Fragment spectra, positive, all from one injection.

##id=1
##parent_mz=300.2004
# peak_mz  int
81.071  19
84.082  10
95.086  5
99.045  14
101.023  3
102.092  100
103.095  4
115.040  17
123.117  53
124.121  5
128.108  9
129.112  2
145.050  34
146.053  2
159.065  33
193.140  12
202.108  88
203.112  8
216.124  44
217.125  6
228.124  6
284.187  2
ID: Reads as magnesium adduct ion (MgC12H31NO4Na+). RT 3.0 min.

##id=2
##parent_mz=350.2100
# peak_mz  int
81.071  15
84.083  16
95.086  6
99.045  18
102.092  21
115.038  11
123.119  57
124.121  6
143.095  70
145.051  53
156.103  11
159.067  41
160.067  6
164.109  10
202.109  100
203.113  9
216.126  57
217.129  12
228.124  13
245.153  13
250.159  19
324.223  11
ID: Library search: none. No formula scored well. By mass alone: 159.067 C8H7N4+, 145.051 C7H5N4+, 102.092 C5H12NO+, 95.086 C7H11+. RT 3.2 min.

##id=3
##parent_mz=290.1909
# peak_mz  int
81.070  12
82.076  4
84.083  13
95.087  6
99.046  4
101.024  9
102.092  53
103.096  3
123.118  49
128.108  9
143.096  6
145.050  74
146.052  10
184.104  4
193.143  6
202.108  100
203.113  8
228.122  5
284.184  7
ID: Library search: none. No formula scored well. By mass alone: 123.118 C9H15+, 102.092 C5H12NO+, 81.070 C6H9+. RT 2.9 min.

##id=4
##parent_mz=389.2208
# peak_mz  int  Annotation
145.098  1  C6H13N2O2+
387.202  1
389.220  100  precursor
ID: Best ion formula, uncertain: C23H30N2NaO2+. This scan alone may not settle the call. RT 5.4 min.

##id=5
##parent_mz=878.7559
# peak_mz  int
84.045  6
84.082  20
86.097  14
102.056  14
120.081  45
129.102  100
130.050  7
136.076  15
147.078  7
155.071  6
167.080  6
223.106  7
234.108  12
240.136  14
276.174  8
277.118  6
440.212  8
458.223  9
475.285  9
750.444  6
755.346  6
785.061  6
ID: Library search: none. No formula scored well. By mass alone: 155.071 C8H11O3+, 136.076 C8H10NO+, 130.050 C5H8NO3+, 129.102 C6H13N2O+, 120.081 C8H10N+, 102.056 C4H8NO2+, 86.097 C5H12N+, 84.045 C4H6NO+. Possible markers: 136.076 (tyrosine immonium), 120.081 (phenylalanine immonium). RT 4.9 min.

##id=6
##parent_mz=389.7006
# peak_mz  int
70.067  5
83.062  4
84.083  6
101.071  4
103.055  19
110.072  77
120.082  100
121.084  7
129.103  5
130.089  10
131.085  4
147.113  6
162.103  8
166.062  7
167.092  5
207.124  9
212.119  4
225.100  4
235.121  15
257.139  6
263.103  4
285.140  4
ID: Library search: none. No formula scored well. By mass alone: 162.103 C9H12N3+, 147.113 C6H15N2O2+, 110.072 C5H8N3+. Possible markers: 110.072 (histidine immonium). RT 3.0 min.

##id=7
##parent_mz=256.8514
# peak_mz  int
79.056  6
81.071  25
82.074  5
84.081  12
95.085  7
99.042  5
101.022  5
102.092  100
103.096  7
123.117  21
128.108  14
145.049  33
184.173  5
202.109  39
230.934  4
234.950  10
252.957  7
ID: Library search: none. No formula scored well. RT 2.7 min.

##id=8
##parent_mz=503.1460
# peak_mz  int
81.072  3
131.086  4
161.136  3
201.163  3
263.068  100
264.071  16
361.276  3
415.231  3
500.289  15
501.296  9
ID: Best ion formula, uncertain: C30H24NaO6+. RT 5.3 min.

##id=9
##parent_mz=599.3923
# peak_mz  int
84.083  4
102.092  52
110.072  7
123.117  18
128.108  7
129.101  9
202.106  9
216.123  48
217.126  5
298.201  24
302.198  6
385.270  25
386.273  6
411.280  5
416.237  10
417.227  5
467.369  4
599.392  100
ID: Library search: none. No formula scored well. By mass alone: 128.108 C7H14NO+, 123.117 C9H15+, 110.072 C5H8N3+, 102.092 C5H12NO+. RT 3.0 min.

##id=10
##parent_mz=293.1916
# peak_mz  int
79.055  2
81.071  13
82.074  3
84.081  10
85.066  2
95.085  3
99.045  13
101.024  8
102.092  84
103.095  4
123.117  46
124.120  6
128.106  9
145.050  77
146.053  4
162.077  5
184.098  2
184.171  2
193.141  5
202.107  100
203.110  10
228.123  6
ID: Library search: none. No formula scored well. By mass alone: 102.092 C5H12NO+, 84.081 C5H10N+, 81.071 C6H9+. RT 2.6 min.

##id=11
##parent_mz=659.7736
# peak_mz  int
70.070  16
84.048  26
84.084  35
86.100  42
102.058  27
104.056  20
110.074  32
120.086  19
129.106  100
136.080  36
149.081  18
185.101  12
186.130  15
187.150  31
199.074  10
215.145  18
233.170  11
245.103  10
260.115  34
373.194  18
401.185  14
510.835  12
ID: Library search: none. No formula scored well. By mass alone: 149.081 C6H13O4+. RT 4.0 min.

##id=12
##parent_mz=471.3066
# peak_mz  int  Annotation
81.072  2
84.083  7
102.092  100  C5H12NO+
103.095  10
123.117  28  C9H15+
124.120  3
128.110  5
184.170  7  C11H22NO+
202.109  3
302.197  4
424.307  4
471.308  48  precursor
ID: Ion C24H43N2O7+, likely [M+H]+ of C24H42N2O7; structure open. RT 4.7 min.

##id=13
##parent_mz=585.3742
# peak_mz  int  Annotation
102.092  39  C5H12NO+
103.095  2
123.118  7  C9H15+
128.107  4  C7H14NO+
129.100  2
184.171  4  C11H22NO+
202.108  47  C9H16NO4+
203.108  4  C13H15O2+
228.120  2
284.184  9
302.196  7  C15H28NO5+
303.201  2
385.269  7
386.273  3
402.210  5
403.219  2
467.350  4  C26H47N2O5+
468.356  2
585.375  100  precursor
ID: Ion C30H53N2O9+, likely [M+H]+ of C30H52N2O9; structure open. RT 2.6 min.

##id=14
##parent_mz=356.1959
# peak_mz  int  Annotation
164.108  6  C10H14NO+
165.112  1
244.119  4
245.128  1
271.143  36  C14H20N2NaO2+ loss of C4H7NO
272.146  7
331.222  1
356.196  100  precursor
ID: Ion C18H27N3NaO3+, likely [M+Na]+ of C18H27N3O3; structure open. Another ion of the same compound would help confirm this. RT 3.0 min.

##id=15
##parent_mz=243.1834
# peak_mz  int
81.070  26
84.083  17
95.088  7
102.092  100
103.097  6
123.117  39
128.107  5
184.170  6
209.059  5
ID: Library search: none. No formula scored well. By mass alone: 123.117 C9H15+, 102.092 C5H12NO+, 81.070 C6H9+. RT 1.7 min.

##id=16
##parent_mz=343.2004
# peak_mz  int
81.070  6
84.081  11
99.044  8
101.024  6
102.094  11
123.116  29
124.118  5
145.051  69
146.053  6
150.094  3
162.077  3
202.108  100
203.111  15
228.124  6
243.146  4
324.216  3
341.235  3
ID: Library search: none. No formula scored well. By mass alone: 99.044 C5H7O2+, 84.081 C5H10N+, 81.070 C6H9+. RT 2.9 min.

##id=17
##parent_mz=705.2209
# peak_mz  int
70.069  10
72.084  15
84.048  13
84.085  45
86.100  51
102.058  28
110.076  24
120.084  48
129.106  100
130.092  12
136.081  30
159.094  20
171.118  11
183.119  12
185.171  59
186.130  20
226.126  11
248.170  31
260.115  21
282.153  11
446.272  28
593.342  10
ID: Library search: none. No formula scored well. By mass alone: 171.118 C13H15+. RT 4.0 min.

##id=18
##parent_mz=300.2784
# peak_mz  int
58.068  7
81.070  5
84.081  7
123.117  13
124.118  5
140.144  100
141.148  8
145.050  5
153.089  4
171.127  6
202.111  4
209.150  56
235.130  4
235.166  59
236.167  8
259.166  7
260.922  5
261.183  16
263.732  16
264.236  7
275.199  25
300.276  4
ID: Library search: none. No formula scored well. By mass alone: 84.081 C5H10N+, 81.070 C6H9+. RT 4.0 min.

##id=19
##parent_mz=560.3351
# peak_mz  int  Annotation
86.098  4
104.107  30  C5H14NO+
125.000  5  C2H6O4P+
184.074  100
185.076  6
258.113  3
524.310  4
542.326  26  C28H49NO7P+ loss of H2O
543.327  8
ID: Likely the lipid LPC 20:4;O (C28H50NO8P, [M+H]+). RT 5.4 min.

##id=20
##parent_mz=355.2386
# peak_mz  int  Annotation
98.061  37  C5H8NO+
112.075  7
119.089  6
124.076  100  C7H10NO+
125.080  8
129.070  23  C10H9+
131.084  7
132.092  4
138.092  7  C8H12NO+
143.087  8  C11H11+
145.101  7  C11H13+
156.096  5
157.101  32  C12H13+
158.105  5
159.117  92  C12H15+
160.121  10
185.133  94  C14H17+
186.136  15
270.184  12
355.237  6  precursor
ID: Best ion formula, uncertain: C22H31N2O2+. RT 5.1 min.

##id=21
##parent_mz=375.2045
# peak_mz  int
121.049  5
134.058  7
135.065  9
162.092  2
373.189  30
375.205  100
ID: The ion is C22H28N2NaO2+. Another ion of the same compound would help confirm this. RT 4.7 min.

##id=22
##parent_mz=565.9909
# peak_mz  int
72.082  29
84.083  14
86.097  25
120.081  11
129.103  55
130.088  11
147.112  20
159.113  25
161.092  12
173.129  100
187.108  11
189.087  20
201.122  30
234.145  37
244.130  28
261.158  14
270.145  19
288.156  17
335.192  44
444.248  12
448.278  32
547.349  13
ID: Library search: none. No formula scored well. By mass alone: 173.129 C8H17N2O2+, 161.092 C6H13N2O3+, 129.103 C6H13N2O+, 120.081 C8H10N+. RT 4.1 min.

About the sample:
Sample origin: Mus musculus
Instrument: impact
Preparation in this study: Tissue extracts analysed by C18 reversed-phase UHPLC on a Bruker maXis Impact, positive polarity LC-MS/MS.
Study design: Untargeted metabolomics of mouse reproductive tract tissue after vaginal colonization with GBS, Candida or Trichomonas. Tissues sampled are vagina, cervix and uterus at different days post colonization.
Material: uterus
Method: C18 RP-UHPLC positive maXis Impact
